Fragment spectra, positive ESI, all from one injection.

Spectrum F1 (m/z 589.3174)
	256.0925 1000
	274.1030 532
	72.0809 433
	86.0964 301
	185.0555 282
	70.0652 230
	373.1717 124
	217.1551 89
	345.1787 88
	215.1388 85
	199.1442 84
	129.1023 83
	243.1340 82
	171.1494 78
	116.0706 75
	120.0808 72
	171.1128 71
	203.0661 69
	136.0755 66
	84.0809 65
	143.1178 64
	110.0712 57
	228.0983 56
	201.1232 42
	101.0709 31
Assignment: Small ions: 171.1494 C9H19N2O+, 171.1128 C8H15N2O2+, 143.1178 C7H15N2O+, 136.0755 C8H10NO+, 129.1023 C6H13N2O+, 120.0808 C8H10N+, 116.0706 C5H10NO2+, 110.0712 C5H8N3+, 86.0964 C5H12N+, 84.0809 C5H10N+, 72.0809 C4H10N+, 70.0652 C4H8N+. Often a marker: 86.0964 (leucine or isoleucine immonium), 70.0652 (proline immonium); isomers are possible. Formula: undetermined. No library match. It comes off at 3.0 min.

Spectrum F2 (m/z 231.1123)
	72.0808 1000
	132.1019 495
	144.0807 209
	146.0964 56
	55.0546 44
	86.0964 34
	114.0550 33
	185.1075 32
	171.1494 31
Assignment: Tentatively Tetrahydroharman-3-carboxylic acid, CC1NC(C(=O)O)Cc2c1[nH]c1ccccc21 (C13H14N2O2, [M+H]+). (p = 0.64). It comes off at 3.0 min.
Peak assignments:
- m/z 146.0964 C10H12N+
- m/z 144.0807 C10H10N+
- m/z 72.0808 C4H10N+
- m/z 55.0546 C4H7+
Ranked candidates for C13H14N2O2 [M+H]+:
- Tetrahydroharman-3-carboxylic acid, CC1NC(C(=O)O)Cc2c1[nH]c1ccccc21 0.64
- CC1NCC(C(=O)O)c2c1[nH]c1ccccc21 0.04
- CC1c2c([nH]c3ccccc23)CNC1C(=O)O 0.03
- CC1(C(=O)O)NCCc2c1[nH]c1ccccc21 0.03
- other 0.26

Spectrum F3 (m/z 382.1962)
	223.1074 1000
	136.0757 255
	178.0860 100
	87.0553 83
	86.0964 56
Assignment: Tentatively Ser-Tyr-Ile, CCC(C)C(NC(=O)C(Cc1ccc(O)cc1)NC(=O)C(N)CO)C(=O)O or a related isomer (C18H27N3O6, [M+H]+). Likely class: Polypeptides. (p = 0.52). It comes off at 3.0 min.
Peak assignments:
- m/z 223.1074 C11H15N2O3+
- m/z 178.0860 C10H12NO2+
- m/z 136.0757 C8H10NO+
- m/z 87.0553 C3H7N2O+
- m/z 86.0964 C5H12N+
Ranked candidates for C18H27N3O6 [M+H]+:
- Ser-Tyr-Ile, CCC(C)C(NC(=O)C(Cc1ccc(O)cc1)NC(=O)C(N)CO)C(=O)O 0.18
- Ser-Tyr-Leu, CC(C)CC(NC(=O)C(Cc1ccc(O)cc1)NC(=O)C(N)CO)C(=O)O 0.13
- other 0.69

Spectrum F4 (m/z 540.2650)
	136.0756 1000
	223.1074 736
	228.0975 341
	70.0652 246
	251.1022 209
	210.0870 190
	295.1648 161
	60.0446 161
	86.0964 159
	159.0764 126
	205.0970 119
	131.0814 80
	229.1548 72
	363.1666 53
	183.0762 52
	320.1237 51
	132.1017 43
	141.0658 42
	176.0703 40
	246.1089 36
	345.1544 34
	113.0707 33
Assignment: Tentatively CCC(C)C(NC(=O)C(C)NC(=O)C(Cc1ccc(O)cc1)NC(=O)C(N)CO)C(=O)NC(CO)C(=O)O or a related isomer (C24H37N5O9, [M+H]+). (p = 0.51). It comes off at 3.0 min.
Peak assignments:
- m/z 363.1666 C17H23N4O5+
- m/z 320.1237 C15H18N3O5+
- m/z 295.1648 C15H23N2O4+
- m/z 251.1022 C12H15N2O4+
- m/z 229.1548 C11H21N2O3+
- m/z 228.0975 C9H14N3O4+
- m/z 223.1074 C11H15N2O3+
- m/z 210.0870 C9H12N3O3+
- m/z 205.0970 C11H13N2O2+
- m/z 183.0762 C8H11N2O3+
- m/z 159.0764 C6H11N2O3+
- m/z 141.0658 C6H9N2O2+
- m/z 136.0756 C8H10NO+
- m/z 132.1017 C6H14NO2+
- m/z 131.0814 C5H11N2O2+
- m/z 86.0964 C5H12N+
- m/z 70.0652 C4H8N+
- m/z 60.0446 C2H6NO+

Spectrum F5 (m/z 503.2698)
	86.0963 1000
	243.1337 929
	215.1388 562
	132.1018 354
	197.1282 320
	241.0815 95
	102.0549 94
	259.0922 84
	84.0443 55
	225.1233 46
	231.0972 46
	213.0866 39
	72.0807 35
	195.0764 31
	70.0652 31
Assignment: Tentatively CC(C)CC(N)C(=O)NC(CCC(=O)O)C(=O)NC(CCC(=O)O)C(=O)NC(CC(C)C)C(=O)O or a related isomer (C22H38N4O9, [M+H]+). (p = 0.52). It comes off at 3.1 min.
Peak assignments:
- m/z 259.0922 C10H15N2O6+
- m/z 243.1337 C11H19N2O4+
- m/z 241.0815 C10H13N2O5+
- m/z 231.0972 C9H15N2O5+
- m/z 225.1233 C11H17N2O3+
- m/z 215.1388 C10H19N2O3+
- m/z 197.1282 C10H17N2O2+
- m/z 132.1018 C6H14NO2+
- m/z 102.0549 C4H8NO2+
- m/z 86.0963 C5H12N+
- m/z 84.0443 C4H6NO+
Ranked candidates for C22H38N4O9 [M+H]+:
- CC(C)CC(N)C(=O)NC(CCC(=O)O)C(=O)NC(CCC(=O)O)C(=O)NC(CC(C)C)C(=O)O 0.34
- other 0.66

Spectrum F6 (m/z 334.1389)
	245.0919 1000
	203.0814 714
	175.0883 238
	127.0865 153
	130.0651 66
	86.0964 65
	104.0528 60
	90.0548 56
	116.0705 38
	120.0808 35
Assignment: Ion C16H20N3O5+, likely [M+H]+ of C16H19N3O5; structure open. (p = 0.80). It comes off at 3.1 min.
Peak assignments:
- m/z 245.0919 C13H13N2O3+
- m/z 203.0814 C11H11N2O2+
- m/z 130.0651 C9H8N+
- m/z 127.0865 C6H11N2O+
- m/z 90.0548 C3H8NO2+
- m/z 86.0964 C5H12N+

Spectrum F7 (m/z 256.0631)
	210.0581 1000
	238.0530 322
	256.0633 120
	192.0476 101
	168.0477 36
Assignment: Ion C11H14NO4S+, likely [M+H]+ of C11H13NO4S; structure open. (p = 0.85). It comes off at 3.1 min.
Peak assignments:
- m/z 256.0633 precursor
- m/z 238.0530 C11H12NO3S+
- m/z 210.0581 C10H12NO2S+
- m/z 192.0476 C10H10NOS+

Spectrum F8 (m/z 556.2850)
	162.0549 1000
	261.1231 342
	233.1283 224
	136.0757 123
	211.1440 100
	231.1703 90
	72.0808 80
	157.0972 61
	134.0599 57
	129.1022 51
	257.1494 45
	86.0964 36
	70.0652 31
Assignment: Small ions: 157.0972 C7H13N2O2+, 136.0757 C8H10NO+, 129.1022 C6H13N2O+, 72.0808 C4H10N+. Formula: undetermined. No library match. It comes off at 3.0 min.

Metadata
Organism: Panthera tigris
Instrument: Q Exactive
Method: LC-MS/MS, Q Exactive, DDA
Extract: 50% methanol
Material: feces
Title: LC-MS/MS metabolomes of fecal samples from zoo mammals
